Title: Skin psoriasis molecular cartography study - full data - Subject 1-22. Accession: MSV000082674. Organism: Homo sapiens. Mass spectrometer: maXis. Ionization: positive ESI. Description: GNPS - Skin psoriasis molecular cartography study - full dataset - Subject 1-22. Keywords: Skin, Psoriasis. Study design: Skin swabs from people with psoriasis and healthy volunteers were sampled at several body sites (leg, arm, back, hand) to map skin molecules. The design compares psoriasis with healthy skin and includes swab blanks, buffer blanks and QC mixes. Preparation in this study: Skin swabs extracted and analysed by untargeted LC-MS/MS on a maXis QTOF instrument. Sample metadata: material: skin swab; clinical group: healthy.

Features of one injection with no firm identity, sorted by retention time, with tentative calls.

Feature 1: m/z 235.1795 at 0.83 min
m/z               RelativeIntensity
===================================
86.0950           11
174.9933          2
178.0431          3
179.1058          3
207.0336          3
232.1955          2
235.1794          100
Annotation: The ion is C14H23N2O+. This scan alone may not settle the call.

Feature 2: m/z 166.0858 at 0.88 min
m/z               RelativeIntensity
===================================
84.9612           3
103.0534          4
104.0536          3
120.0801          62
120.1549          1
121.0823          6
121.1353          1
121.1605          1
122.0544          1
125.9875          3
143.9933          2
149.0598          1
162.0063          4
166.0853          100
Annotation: Losses from the precursor: CH2O2 to 120.0801. C9H12NO2+; most likely C9H11NO2 as [M+H]+. No structure assigned. This scan alone may not settle the call.
Ranked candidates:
Cinnamic acid, O=C(O)C=Cc1ccccc1 as [M+NH4]+ 19%
Phenylalanine, NC(Cc1ccccc1)C(=O)O as [M+H]+ 3%
other 78%

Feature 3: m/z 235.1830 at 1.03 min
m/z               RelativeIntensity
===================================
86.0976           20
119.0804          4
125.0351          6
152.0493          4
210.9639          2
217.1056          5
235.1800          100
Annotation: By mass alone: 86.0976 C5H12N+. Possible markers: 86.0976 (leucine or isoleucine immonium).
